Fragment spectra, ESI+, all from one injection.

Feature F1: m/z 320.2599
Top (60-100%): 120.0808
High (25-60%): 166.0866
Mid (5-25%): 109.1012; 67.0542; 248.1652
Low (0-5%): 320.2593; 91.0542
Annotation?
Tentative composition C20H34NO2+. Retention 8.0 min.
Fragment ions: 67.0542 = C5H7+; 91.0542 = C7H7+; 109.1012 = C8H13+; 120.0808 = C8H10N+; 166.0866 = C9H12NO2+ (C11H22 lost); 248.1652 = C15H22NO2+ (C5H12 lost); 320.2593 = C20H34NO2+ (precursor)

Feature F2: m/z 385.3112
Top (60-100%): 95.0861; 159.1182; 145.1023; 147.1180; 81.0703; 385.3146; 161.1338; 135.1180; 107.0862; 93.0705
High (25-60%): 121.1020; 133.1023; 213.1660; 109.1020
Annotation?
By mass alone: 107.0862 C8H11+, 95.0861 C7H11+, 93.0705 C7H9+, 81.0703 C6H9+. Retention 8.1 min.

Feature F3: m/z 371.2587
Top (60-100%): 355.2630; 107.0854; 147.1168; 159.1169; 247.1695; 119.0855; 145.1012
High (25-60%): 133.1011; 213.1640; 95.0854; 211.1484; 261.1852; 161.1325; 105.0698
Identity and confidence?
Composition C24H35O3+; not identified further. Likely class: Steroids and steroid derivatives. Retention 8.4 min.
Fragment ions: 95.0854 = C7H11+; 105.0698 = C8H9+; 107.0854 = C8H11+; 119.0855 = C9H11+; 133.1011 = C10H13+; 145.1012 = C11H13+; 147.1168 = C11H15+; 159.1169 = C12H15+; 161.1325 = C12H17+; 211.1484 = C16H19+ (C8H16O3 lost); 213.1640 = C16H21+ (C8H14O3 lost); 247.1695 = C16H23O2+ (C8H12O lost); 261.1852 = C17H25O2+ (C7H10O lost)

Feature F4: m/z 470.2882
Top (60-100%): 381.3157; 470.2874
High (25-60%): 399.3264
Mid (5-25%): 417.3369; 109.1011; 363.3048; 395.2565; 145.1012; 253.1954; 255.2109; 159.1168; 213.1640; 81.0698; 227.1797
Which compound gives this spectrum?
Composition C26H41NNaO5+; not identified further. This ion alone may not settle the call. Retention 8.7 min.

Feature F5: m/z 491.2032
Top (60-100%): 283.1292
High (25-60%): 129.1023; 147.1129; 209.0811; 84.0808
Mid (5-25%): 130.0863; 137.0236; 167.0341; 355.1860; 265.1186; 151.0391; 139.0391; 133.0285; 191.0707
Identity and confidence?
Ranked ion formulas (unconfirmed): C24H31N2O9+, score 0.50. By mass alone: 147.1129 C6H15N2O2+, 139.0391 C7H7O3+, 130.0863 C6H12NO2+, 129.1023 C6H13N2O+, 84.0808 C5H10N+. Often a marker: 84.0808 (lysine or pipecolate immonium); isomers are possible. Retention 8.1 min.

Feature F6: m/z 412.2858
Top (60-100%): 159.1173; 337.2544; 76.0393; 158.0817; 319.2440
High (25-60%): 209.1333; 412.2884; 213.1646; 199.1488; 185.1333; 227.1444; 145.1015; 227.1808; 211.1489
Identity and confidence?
Neutral losses: C2H5NO2 to 337.2544. By mass alone: 159.1173 C12H15+, 158.0817 C7H12NO3+, 145.1015 C11H13+, 76.0393 C2H6NO2+. Retention 8.1 min.

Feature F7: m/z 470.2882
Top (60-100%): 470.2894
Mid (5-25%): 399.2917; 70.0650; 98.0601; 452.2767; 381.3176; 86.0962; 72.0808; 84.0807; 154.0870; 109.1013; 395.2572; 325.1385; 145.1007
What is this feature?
Composition C26H41NNaO5+; not identified further. This ion alone may not settle the call. Retention 8.5 min.
Fragment ions: 70.0650 = C4H8N+; 72.0808 = C4H10N+; 84.0807 = C5H10N+; 86.0962 = C5H12N+; 98.0601 = C5H8NO+; 109.1013 = C8H13+; 145.1007 = C11H13+; 154.0870 = C8H12NO2+; 452.2767 = C26H39NNaO4+ (H2O lost); 470.2894 = C26H41NNaO5+ (precursor)

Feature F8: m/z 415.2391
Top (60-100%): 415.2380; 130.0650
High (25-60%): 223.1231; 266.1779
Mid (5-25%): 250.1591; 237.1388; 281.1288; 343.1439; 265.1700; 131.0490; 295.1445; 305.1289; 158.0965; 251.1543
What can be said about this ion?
Ranked ion formulas (unconfirmed): C27H31N2O2+, score 0.68. Top candidate: [M+H]+ of C27H30N2O2. Assuming C27H31N2O2+: fragment formulas: 343.1439 C22H19N2O2+, 305.1289 C19H17N2O2+, 295.1445 C18H19N2O2+, 281.1288 C17H17N2O2+, 265.1700 C18H21N2+, 251.1543 C17H19N2+, 250.1591 C18H20N+, 237.1388 C16H17N2+, 223.1231 C15H15N2+, 158.0965 C11H12N+, 131.0490 C9H7O+, 130.0650 C9H8N+. Retention 8.3 min.

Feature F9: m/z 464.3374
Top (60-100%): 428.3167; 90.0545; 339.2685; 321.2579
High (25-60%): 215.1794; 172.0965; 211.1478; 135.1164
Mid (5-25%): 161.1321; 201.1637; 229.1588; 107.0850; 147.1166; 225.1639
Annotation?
Likely Ala-DCA, CC(NC(=O)CCC(C)C1CCC2C3CCC4CC(O)CCC4(C)C3CC(O)C12C)C(=O)O or a close isomer (C27H45NO5, [M+H]+). Retention 9.0 min.
Fragment ions: 90.0545 = C3H8NO2+; 107.0850 = C8H11+; 135.1164 = C10H15+; 147.1166 = C11H15+; 161.1321 = C12H17+; 172.0965 = C8H14NO3+; 201.1637 = C15H21+; 211.1478 = C16H19+; 215.1794 = C16H23+; 225.1639 = C17H21+; 229.1588 = C16H21O+; 321.2579 = C24H33+ (C3H13NO5 lost); 339.2685 = C24H35O+ (C3H11NO4 lost); 428.3167 = C27H42NO3+ (2 H2O lost)

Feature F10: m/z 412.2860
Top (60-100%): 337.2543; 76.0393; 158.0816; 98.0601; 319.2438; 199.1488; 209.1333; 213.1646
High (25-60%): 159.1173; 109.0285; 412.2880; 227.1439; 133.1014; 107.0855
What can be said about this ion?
C26H38NO3+; most likely C26H41NO5 as [M+H-2H2O]+. No structure assigned. Retention 8.4 min.
Fragment ions: 76.0393 = C2H6NO2+; 98.0601 = C5H8NO+; 107.0855 = C8H11+; 109.0285 = C6H5O2+; 133.1014 = C10H13+; 158.0816 = C7H12NO3+; 159.1173 = C12H15+; 199.1488 = C15H19+; 209.1333 = C16H17+; 213.1646 = C16H21+ (C10H17NO3 lost); 227.1439 = C16H19O+ (C10H19NO2 lost); 412.2880 = C26H38NO3+ (precursor)

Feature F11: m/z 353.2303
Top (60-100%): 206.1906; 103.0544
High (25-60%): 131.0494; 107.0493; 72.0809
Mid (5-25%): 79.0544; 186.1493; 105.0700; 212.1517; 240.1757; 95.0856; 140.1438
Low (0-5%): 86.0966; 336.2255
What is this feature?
By mass alone: 140.1438 C9H18N+, 107.0493 C7H7O+, 105.0700 C8H9+, 103.0544 C8H7+, 95.0856 C7H11+, 79.0544 C6H7+, 72.0809 C4H10N+. Retention 8.0 min.

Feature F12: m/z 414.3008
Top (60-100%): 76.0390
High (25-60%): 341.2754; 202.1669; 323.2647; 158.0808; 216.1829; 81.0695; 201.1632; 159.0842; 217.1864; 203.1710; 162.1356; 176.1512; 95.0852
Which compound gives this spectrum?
Tentative composition C26H40NO3+. Possibly formed in the source. Much of the strong signal is not assigned to this ion. Retention 8.6 min.

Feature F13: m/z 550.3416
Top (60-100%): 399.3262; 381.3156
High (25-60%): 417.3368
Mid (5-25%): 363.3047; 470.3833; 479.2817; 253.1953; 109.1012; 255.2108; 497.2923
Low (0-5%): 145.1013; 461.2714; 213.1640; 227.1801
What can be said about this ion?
C27H52NO8S+; most likely C27H48O8S as [M+NH4]+. No structure assigned. Retention 8.1 min.

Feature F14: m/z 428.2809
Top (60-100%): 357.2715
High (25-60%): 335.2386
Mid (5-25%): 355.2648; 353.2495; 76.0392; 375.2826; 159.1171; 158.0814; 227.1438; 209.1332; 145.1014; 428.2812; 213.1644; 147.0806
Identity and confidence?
Tentative composition C26H38NO4+. A better scan would help confirm this. Retention 8.4 min.

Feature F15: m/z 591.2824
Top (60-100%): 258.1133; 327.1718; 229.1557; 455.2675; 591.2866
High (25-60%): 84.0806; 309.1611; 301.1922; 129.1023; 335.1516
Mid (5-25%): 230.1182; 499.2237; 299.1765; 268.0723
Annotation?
By mass alone: 129.1023 C6H13N2O+, 84.0806 C5H10N+. Often a marker: 84.0806 (lysine or pipecolate immonium); isomers are possible. Retention 8.7 min.

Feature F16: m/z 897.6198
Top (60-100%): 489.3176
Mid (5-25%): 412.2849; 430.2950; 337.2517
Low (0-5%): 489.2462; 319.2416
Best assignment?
Tentative composition C52H85N2O10+. This ion alone may not settle the call. Retention 8.5 min.
Fragment ions: 337.2517 = C24H33O+; 412.2849 = C26H38NO3+; 430.2950 = C26H40NO4+

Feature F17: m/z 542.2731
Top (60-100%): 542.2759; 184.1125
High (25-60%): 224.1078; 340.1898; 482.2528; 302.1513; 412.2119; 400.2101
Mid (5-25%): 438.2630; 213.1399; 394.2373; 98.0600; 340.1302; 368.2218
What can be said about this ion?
C28H41NNaO8+; most likely C28H41NO8 as [M+Na]+. No structure assigned. Retention 8.6 min.
Candidates for C28H41NO8 [M+Na]+, with the chance of each: 38% Thailanstatin D, CC(=O)OC(C)C=CC(=O)NC1CC(C)C(CC=C(C)C=CC2CC3(CO3)CC(CC(=O)O)O2)OC1C; 6% CCN1CC2(COC)CCC(=O)C34C5CC6C(OC)CC(OC(C)=O)(C5C6OC(C)=O)C(C(OC)C23)C14; 4% CC(=O)OC(C)C=CC(=O)NC1CC(C)C(CC=C(C)C=CC2OC(CC=O)CC3(CO3)C2O)OC1C; 52% none of these
Fragment ions: 98.0600 = C5H8NO+; 184.1125 = C13H14N+; 224.1078 = C15H14NO+; 302.1513 = C19H21NNaO+; 368.2218 = C23H30NO3+ (C5H11NaO5 lost); 394.2373 = C25H32NO3+ (C3H9NaO5 lost); 400.2101 = C21H31NNaO5+ (C7H10O3 lost); 412.2119 = C24H30NO5+ (C4H11NaO3 lost); 542.2759 = C28H41NNaO8+ (precursor)

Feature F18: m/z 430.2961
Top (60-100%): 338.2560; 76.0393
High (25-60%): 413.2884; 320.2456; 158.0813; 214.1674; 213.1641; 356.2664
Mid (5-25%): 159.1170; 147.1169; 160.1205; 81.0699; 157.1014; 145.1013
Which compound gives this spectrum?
Tentative composition C26H40NO4+. Retention 8.6 min.
Fragment ions: 76.0393 = C2H6NO2+; 81.0699 = C6H9+; 145.1013 = C11H13+; 147.1169 = C11H15+; 157.1014 = C12H13+; 158.0813 = C7H12NO3+; 159.1170 = C12H15+; 213.1641 = C16H21+

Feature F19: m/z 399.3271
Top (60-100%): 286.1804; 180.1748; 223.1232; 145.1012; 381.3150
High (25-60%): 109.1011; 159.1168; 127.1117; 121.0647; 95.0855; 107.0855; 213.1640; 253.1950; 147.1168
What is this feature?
Composition C27H43O2+; not identified further. Retention 8.8 min.
Fragment ions: 95.0855 = C7H11+; 107.0855 = C8H11+; 109.1011 = C8H13+; 121.0647 = C8H9O+; 127.1117 = C8H15O+; 145.1012 = C11H13+; 147.1168 = C11H15+; 159.1168 = C12H15+; 213.1640 = C16H21+ (C11H22O2 lost); 253.1950 = C19H25+ (C8H18O2 lost); 381.3150 = C27H41O+ (H2O lost)

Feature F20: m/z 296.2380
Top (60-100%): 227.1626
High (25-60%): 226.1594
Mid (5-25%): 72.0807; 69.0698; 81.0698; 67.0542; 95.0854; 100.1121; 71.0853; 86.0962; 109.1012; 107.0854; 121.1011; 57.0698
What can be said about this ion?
Tentative composition C21H30N+. A better scan would help confirm this. Much of the strong signal is not assigned to this ion. Retention 8.3 min.

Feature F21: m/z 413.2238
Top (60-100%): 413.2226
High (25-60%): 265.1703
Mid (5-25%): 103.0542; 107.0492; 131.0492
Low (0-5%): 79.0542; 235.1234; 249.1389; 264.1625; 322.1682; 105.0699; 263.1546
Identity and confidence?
Tentative composition C27H29N2O2+. Retention 8.0 min.
Fragment ions: 79.0542 = C6H7+; 103.0542 = C8H7+; 107.0492 = C7H7O+; 131.0492 = C9H7O+; 235.1234 = C16H15N2+ (C11H14O2 lost); 249.1389 = C17H17N2+ (C10H12O2 lost); 265.1703 = C18H21N2+ (C9H8O2 lost); 413.2226 = C27H29N2O2+ (precursor)

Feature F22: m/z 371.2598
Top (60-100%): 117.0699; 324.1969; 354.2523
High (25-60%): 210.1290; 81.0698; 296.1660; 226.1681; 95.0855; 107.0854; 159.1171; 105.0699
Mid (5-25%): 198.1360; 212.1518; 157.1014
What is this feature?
Tentative composition C24H35O3+. A better scan would help confirm this. Retention 8.0 min.
Fragment ions: 81.0698 = C6H9+; 95.0855 = C7H11+; 105.0699 = C8H9+; 107.0854 = C8H11+; 117.0699 = C9H9+; 157.1014 = C12H13+; 159.1171 = C12H15+

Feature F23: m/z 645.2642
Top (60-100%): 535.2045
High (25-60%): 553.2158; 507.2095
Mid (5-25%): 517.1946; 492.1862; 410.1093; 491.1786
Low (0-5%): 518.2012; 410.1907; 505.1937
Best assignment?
Ranked ion formulas (unconfirmed): C30H42N2NaO12+, score 0.15. Retention 8.0 min.

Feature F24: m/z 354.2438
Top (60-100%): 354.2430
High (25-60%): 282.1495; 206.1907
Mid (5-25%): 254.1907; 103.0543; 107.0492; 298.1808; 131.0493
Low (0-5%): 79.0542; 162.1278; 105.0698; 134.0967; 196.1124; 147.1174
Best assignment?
Composition C23H32NO2+; not identified further. A better scan would help confirm this. Retention 8.5 min.
Fragment ions: 79.0542 = C6H7+; 103.0543 = C8H7+; 105.0698 = C8H9+; 107.0492 = C7H7O+; 131.0493 = C9H7O+; 134.0967 = C9H12N+; 162.1278 = C11H16N+ (C12H16O2 lost); 196.1124 = C14H14N+ (C9H18O2 lost); 206.1907 = C14H24N+ (C9H8O2 lost); 254.1907 = C18H24N+ (C5H8O2 lost); 282.1495 = C18H20NO2+ (C5H12 lost); 298.1808 = C19H24NO2+ (C4H8 lost); 354.2430 = C23H32NO2+ (precursor)

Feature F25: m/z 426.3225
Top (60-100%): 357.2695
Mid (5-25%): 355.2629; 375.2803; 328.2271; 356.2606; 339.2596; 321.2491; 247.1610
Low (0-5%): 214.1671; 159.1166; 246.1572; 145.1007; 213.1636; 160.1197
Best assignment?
Composition C24H44NO5+; not identified further. Retention 8.5 min.

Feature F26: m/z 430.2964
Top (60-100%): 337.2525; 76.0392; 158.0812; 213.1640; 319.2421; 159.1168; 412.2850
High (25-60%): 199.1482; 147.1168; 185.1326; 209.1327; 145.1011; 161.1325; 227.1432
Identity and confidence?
Likely glycohyocholic acid, CC(CCC(=O)NCC(=O)O)C1CCC2C3C(O)C(O)C4CC(O)CCC4(C)C3CCC12C or a close isomer (C26H43NO6, [M+H-2H2O]+). Likely class: Steroids and steroid derivatives. Retention 8.1 min.
Candidates for C26H43NO6 [M+H-2H2O]+, with the chance of each: 45% glycohyocholic acid, CC(CCC(=O)NCC(=O)O)C1CCC2C3C(O)C(O)C4CC(O)CCC4(C)C3CCC12C; 55% none of these
Fragment ions: 76.0392 = C2H6NO2+; 145.1011 = C11H13+; 147.1168 = C11H15+; 158.0812 = C7H12NO3+; 159.1168 = C12H15+; 161.1325 = C12H17+; 185.1326 = C14H17+; 199.1482 = C15H19+; 209.1327 = C16H17+; 213.1640 = C16H21+; 227.1432 = C16H19O+; 319.2421 = C24H31+ (C2H9NO4 lost); 337.2525 = C24H33O+ (C2H7NO3 lost); 412.2850 = C26H38NO3+ (H2O lost)

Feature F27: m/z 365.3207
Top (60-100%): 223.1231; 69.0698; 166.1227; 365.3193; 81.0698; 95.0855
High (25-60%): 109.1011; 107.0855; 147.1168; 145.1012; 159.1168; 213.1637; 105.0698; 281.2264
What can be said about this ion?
Composition C27H41+; not identified further. Retention 9.0 min.
Fragment ions: 69.0698 = C5H9+; 81.0698 = C6H9+; 95.0855 = C7H11+; 105.0698 = C8H9+; 107.0855 = C8H11+; 109.1011 = C8H13+; 145.1012 = C11H13+; 147.1168 = C11H15+; 159.1168 = C12H15+; 213.1637 = C16H21+ (C11H20 lost); 281.2264 = C21H29+ (C6H12 lost); 365.3193 = C27H41+ (precursor)

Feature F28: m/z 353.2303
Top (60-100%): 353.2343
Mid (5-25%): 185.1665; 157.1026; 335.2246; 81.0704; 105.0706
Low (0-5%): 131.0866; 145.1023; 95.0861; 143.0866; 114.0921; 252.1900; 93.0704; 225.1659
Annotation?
By mass alone: 105.0706 C8H9+, 95.0861 C7H11+, 93.0704 C7H9+, 81.0704 C6H9+. Retention 8.0 min.

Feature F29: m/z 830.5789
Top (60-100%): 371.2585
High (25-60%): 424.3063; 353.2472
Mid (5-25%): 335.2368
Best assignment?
Likely 3-Dehydrocholic acid, CC(CCC(=O)O)C1CCC2C3C(O)CC4CC(=O)CCC4(C)C3CC(O)C12C or a close isomer (C24H38O5, [2M+NH4]+). This ion alone may not settle the call. Retention 8.4 min.
Fragment ions: 335.2368 = C24H31O+; 353.2472 = C24H33O2+; 371.2585 = C24H35O3+; 424.3063 = C24H42NO5+

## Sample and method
Organism or sample type: Burkholderia
Instrument: Orbitrap ID-X
Extract: butanol
Medium: 2S4G
Method: Orbitrap ID-X LC-MS/MS
Data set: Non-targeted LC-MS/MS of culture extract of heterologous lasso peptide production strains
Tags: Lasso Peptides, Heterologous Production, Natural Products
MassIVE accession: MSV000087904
